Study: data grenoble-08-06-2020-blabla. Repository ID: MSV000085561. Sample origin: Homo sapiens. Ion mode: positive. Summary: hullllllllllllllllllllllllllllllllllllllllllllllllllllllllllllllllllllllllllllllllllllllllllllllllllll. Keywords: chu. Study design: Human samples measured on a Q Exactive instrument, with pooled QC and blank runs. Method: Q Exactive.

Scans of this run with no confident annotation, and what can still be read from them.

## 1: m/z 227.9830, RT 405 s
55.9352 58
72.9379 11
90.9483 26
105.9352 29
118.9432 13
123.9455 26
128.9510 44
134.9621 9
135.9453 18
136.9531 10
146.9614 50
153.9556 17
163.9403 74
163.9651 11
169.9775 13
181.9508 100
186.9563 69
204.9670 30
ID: Reads as inorganic or metal-containing ion. Estimated probability 0.80.

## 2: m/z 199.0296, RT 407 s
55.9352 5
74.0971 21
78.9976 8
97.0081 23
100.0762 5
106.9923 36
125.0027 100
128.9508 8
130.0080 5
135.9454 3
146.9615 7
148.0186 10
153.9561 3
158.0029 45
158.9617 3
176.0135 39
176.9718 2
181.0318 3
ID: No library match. No confident formula.

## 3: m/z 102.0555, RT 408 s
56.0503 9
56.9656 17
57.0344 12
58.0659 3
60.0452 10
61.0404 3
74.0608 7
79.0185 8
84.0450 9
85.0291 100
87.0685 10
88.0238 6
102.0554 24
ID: Ion C4H8NO2+, likely [M+H]+ of C4H7NO2; structure open. Estimated probability 0.75.
Annotated peaks: 56.0503 = C3H6N+ | 57.0344 = C3H5O+ | 60.0452 = C2H6NO+ | 74.0608 = C3H8NO+ | 84.0450 = C4H6NO+ | 85.0291 = C4H5O2+ | 102.0554 = precursor
Structure candidates for C4H7NO2 [M+H]+, most likely first: Acetoacetamide, CC(=O)CC(N)=O 27% | something else 73%

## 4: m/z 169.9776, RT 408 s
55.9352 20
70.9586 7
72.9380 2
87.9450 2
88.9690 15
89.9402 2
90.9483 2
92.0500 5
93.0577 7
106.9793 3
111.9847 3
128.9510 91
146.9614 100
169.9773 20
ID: Reads as inorganic or metal-containing ion. Estimated probability 0.80.

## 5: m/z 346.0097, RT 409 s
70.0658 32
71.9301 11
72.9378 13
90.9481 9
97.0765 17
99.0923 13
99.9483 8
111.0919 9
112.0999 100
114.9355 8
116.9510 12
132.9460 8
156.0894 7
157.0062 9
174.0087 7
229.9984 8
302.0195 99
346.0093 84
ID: Reads as iron adduct ion (FeC10H14N2O8+). Estimated probability 0.67.

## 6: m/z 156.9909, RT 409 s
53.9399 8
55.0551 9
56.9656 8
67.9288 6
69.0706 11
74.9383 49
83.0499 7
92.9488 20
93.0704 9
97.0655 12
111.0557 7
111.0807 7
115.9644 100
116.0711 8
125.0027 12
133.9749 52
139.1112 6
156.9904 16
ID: Reads as inorganic or metal-containing ion. Estimated probability 0.80.

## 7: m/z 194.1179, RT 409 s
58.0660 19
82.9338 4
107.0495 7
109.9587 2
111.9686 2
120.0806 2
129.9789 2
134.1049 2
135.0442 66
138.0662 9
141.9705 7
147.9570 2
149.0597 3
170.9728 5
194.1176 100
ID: Tentatively (4-carboxyphenyl)methyl-trimethylazanium, C[N+](C)(C)Cc1ccc(C(=O)O)cc1 (C11H16NO2, [M]+). Estimated probability 0.55.
Annotated peaks: 58.0660 = C3H8N+ | 107.0495 = C7H7O+ | 135.0442 = C8H7O2+ | 149.0597 = C9H9O2+ | 194.1176 = precursor
Structure candidates for C11H16NO2 [M]+, most likely first: (4-carboxyphenyl)methyl-trimethylazanium, C[N+](C)(C)Cc1ccc(C(=O)O)cc1 55% | (3-carboxyphenyl)methyl-trimethylazanium, C[N+](C)(C)Cc1cccc(C(=O)O)c1 6% | something else 39%

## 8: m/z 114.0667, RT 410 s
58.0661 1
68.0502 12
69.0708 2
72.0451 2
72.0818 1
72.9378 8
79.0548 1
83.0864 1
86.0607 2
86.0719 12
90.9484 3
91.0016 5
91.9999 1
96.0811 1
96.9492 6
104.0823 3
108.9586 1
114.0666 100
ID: Tentative composition C4H8N3O+. The call may need more than this one scan.

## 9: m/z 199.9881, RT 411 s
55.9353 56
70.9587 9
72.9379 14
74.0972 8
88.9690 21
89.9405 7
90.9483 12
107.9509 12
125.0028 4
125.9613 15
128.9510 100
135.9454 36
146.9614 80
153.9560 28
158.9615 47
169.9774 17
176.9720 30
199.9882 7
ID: Reads as inorganic or metal-containing ion. Estimated probability 0.80.

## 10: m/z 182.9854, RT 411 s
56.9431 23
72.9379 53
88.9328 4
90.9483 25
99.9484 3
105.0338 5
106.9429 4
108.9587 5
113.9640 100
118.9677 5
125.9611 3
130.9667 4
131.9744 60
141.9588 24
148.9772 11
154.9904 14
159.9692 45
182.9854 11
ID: Reads as inorganic or metal-containing ion. Estimated probability 0.80.

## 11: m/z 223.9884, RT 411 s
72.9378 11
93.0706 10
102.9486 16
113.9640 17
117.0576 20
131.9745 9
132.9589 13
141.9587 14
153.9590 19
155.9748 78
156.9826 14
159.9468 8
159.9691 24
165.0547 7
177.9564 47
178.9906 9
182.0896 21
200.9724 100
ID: Reads as inorganic or metal-containing ion. Estimated probability 0.80.

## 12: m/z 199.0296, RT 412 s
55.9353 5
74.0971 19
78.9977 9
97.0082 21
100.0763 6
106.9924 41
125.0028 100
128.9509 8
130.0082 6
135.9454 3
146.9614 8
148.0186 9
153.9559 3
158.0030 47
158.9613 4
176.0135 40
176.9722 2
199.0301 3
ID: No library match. No confident formula.

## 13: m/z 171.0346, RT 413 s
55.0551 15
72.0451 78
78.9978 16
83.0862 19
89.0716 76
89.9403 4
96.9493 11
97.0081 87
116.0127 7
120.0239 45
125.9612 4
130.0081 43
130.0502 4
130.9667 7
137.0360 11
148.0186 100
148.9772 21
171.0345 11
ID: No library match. No confident formula.

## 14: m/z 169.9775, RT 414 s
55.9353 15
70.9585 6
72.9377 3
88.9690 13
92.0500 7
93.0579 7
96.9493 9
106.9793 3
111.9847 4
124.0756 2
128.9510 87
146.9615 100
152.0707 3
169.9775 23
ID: Reads as inorganic or metal-containing ion. Estimated probability 0.80.

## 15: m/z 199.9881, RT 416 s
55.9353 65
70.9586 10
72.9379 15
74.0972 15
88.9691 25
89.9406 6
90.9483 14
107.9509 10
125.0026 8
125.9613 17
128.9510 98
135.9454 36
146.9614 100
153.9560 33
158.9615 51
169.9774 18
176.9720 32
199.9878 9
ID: Reads as inorganic or metal-containing ion. Estimated probability 0.80.

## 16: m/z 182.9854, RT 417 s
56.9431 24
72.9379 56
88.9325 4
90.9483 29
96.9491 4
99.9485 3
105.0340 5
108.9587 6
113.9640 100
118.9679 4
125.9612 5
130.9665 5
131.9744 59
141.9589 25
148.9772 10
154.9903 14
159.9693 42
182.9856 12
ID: Reads as inorganic or metal-containing ion. Estimated probability 0.80.

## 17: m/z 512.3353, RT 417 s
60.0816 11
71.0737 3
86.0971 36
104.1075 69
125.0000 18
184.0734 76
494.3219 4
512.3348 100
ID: Tentatively the lipid LPC 16:0;O (C24H50NO8P, [M+H]+). Estimated probability 0.98.
Annotated peaks: 60.0816 = C3H10N+ | 86.0971 = C5H12N+ | 104.1075 = C5H14NO+ | 125.0000 = C2H6O4P+ | 184.0734 = C5H15NO4P+ | 512.3348 = precursor

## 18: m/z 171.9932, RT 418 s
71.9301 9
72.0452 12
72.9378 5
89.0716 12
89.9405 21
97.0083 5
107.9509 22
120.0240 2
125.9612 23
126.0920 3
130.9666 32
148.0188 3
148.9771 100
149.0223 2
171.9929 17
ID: Reads as inorganic or metal-containing ion. Estimated probability 0.80.

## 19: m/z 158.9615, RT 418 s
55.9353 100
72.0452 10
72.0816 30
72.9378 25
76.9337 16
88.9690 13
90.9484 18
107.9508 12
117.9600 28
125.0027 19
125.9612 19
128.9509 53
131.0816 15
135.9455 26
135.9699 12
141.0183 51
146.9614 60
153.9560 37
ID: Reads as iron adduct ion (FeC3H5NO3+). Estimated probability 0.97.

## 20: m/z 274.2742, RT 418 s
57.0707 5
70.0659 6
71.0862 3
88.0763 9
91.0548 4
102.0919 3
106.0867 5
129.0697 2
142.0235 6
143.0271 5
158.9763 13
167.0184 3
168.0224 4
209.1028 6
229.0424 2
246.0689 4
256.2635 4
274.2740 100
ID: Ion formula C16H36NO2+; adduct and structure open.

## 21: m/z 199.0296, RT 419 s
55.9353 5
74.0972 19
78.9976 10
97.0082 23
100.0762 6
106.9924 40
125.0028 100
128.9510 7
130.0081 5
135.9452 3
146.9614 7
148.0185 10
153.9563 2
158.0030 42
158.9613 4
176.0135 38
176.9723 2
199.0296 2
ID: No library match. No confident formula.

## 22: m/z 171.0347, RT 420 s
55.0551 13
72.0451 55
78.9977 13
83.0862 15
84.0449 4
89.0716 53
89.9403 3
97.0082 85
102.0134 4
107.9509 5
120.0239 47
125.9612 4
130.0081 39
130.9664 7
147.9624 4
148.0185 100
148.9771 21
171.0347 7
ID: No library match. No confident formula.

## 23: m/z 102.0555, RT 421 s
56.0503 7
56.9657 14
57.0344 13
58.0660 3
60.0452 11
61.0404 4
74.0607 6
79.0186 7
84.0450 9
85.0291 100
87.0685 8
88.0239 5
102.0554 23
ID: Ion C4H8NO2+, likely [M+H]+ of C4H7NO2; structure open. Estimated probability 0.75.
Annotated peaks: 56.0503 = C3H6N+ | 57.0344 = C3H5O+ | 60.0452 = C2H6NO+ | 74.0607 = C3H8NO+ | 84.0450 = C4H6NO+ | 85.0291 = C4H5O2+ | 102.0554 = precursor
Structure candidates for C4H7NO2 [M+H]+, most likely first: Acetoacetamide, CC(=O)CC(N)=O 27% | something else 73%

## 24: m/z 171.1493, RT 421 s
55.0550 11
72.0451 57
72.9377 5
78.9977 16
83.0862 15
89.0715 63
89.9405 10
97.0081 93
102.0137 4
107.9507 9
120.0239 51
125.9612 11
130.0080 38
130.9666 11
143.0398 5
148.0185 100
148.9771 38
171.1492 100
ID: Ion C9H19N2O+, likely [M+H]+ of C9H18N2O; structure open. Some main peaks are unassigned, so the spectrum may be mixed.

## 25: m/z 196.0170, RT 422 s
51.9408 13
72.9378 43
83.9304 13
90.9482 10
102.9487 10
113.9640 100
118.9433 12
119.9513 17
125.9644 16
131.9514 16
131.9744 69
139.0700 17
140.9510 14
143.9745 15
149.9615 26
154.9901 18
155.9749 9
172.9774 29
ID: Reads as inorganic or metal-containing ion. Estimated probability 0.80.
